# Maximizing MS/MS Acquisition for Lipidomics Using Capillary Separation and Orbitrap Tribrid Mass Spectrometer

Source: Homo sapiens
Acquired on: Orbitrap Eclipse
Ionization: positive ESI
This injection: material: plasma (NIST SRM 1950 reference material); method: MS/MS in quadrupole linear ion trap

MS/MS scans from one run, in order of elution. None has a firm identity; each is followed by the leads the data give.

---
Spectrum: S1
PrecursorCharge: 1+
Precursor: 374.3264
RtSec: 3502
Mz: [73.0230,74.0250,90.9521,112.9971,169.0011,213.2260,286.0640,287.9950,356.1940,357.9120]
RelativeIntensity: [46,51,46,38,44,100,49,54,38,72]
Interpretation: Ion formula probably C21H44NO4+. Much of the strong signal is not assigned to this ion.

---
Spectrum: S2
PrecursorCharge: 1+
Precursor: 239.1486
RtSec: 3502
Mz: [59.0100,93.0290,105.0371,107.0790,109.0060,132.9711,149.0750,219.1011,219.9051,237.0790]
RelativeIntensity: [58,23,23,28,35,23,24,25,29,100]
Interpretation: No confident match or formula.

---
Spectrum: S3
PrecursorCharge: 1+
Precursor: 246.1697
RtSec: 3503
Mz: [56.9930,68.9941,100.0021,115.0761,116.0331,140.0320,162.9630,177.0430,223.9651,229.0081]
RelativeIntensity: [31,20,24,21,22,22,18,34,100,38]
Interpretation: Ion formula probably C12H24NO4+. A better scan would help confirm this. Much of the strong signal is not assigned to this ion.

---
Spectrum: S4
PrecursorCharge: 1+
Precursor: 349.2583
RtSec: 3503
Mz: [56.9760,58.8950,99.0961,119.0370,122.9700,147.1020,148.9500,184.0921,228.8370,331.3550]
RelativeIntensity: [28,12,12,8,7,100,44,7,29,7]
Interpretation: Ion formula probably C18H37O6+.

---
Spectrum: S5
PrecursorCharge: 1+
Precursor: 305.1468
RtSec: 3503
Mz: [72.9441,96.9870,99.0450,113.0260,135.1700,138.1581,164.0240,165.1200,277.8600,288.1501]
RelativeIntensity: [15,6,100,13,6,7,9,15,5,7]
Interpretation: Ion formula probably C14H22N2NaO4+. This ion alone may not settle the call.

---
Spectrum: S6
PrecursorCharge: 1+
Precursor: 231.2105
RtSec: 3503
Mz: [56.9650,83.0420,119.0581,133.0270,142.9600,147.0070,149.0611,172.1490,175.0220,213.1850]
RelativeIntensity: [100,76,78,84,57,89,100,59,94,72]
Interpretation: No annotation.

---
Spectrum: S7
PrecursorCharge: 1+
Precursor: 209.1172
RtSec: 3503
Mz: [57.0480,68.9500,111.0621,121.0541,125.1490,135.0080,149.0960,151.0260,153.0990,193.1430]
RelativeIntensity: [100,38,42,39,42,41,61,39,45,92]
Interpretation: Ion formula probably C12H17O3+.

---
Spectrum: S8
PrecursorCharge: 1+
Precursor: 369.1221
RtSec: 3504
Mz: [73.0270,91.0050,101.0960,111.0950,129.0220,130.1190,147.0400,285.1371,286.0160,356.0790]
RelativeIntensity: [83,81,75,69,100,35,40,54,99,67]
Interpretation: Not annotated.

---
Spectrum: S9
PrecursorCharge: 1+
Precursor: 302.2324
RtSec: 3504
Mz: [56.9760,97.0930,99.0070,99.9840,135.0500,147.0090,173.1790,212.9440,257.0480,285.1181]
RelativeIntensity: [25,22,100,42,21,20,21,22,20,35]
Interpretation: Ion formula probably C16H32NO4+. Much of the strong signal is not assigned to this ion.

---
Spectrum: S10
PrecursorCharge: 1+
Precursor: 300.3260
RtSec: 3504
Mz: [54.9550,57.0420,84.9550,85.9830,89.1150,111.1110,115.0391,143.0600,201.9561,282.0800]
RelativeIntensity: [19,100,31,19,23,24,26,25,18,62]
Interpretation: No confident match or formula.

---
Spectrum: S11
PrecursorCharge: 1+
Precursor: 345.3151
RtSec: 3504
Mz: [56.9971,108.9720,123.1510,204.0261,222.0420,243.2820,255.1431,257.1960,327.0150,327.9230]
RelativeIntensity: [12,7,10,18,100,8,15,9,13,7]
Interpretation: No annotation.

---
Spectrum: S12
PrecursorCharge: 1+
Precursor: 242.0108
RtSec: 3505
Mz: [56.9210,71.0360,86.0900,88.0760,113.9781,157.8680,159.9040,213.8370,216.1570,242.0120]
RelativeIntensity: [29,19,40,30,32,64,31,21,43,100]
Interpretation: Not annotated.

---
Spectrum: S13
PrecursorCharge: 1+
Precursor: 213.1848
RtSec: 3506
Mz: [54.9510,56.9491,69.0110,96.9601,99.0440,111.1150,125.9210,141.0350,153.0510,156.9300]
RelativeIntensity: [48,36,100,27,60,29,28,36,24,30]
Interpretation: Ion formula probably C13H25O2+. Much of the strong signal is not assigned to this ion.

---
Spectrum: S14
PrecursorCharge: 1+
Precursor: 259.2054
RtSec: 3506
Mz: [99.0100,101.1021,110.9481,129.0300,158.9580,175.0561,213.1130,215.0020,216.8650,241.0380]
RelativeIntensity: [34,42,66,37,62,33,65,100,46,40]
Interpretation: Unknown.

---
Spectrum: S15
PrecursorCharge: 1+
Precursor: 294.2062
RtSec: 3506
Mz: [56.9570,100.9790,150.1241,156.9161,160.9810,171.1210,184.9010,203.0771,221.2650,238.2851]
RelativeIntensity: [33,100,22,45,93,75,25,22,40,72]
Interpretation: Ion formula probably C17H28NO3+. Much of the strong signal is not assigned to this ion.
